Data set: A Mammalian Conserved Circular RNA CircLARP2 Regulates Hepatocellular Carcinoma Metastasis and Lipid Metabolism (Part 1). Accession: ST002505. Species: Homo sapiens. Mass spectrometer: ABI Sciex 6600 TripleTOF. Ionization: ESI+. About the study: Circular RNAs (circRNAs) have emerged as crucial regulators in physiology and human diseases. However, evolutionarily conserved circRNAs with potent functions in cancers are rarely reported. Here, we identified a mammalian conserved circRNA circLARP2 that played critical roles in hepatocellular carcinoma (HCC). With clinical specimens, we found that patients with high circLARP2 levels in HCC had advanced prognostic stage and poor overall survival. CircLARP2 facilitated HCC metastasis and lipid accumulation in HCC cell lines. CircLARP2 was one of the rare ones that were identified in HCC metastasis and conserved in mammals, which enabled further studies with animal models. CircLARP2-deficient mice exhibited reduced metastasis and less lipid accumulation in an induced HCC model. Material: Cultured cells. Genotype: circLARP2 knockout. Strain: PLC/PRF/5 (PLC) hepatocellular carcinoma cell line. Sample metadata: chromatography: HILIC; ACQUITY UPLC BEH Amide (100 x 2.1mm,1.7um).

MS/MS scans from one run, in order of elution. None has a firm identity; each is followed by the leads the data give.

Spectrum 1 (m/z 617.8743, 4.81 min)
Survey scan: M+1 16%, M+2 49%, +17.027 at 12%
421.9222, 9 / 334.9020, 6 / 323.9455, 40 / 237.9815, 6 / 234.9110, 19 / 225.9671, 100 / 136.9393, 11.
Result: Likely inorganic or metal-containing ion. (p = 0.80)

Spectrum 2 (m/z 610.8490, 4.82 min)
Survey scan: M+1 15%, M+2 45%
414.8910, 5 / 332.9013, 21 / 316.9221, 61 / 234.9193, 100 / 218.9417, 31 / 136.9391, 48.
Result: Likely inorganic or metal-containing ion. (p = 0.80)

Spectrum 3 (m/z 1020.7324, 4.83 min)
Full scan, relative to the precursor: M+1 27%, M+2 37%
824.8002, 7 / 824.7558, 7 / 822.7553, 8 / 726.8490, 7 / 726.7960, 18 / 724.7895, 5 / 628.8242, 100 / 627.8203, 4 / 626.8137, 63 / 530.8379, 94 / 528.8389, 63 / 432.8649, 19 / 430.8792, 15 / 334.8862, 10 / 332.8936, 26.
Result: Probably not a sample metabolite as such: salt cluster ion, C11H6O20F15P2Na6K2+. A better scan would help confirm this. (p = 0.73)

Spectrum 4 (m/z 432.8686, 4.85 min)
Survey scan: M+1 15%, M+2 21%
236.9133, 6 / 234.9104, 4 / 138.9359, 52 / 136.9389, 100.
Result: Likely inorganic or metal-containing ion. (p = 0.80)

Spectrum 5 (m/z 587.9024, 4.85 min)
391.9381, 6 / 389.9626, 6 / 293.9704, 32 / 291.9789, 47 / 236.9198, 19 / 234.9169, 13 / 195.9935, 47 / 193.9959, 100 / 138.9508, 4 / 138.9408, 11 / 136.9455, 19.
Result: Likely inorganic or metal-containing ion. (p = 0.80)

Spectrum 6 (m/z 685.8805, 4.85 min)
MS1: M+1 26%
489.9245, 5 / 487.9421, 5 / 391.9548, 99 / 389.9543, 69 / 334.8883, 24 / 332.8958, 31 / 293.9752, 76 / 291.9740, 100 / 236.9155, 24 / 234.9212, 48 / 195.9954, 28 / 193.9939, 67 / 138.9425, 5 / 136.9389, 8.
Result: Likely inorganic or metal-containing ion. (p = 0.80)

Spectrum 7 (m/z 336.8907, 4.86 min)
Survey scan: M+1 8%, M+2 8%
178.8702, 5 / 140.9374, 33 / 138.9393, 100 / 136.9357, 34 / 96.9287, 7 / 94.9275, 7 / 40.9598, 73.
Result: Likely inorganic or metal-containing ion. (p = 0.80)

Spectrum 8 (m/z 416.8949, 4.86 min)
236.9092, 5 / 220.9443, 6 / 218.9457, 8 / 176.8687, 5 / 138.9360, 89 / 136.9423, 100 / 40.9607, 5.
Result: Likely inorganic or metal-containing ion. (p = 0.80)
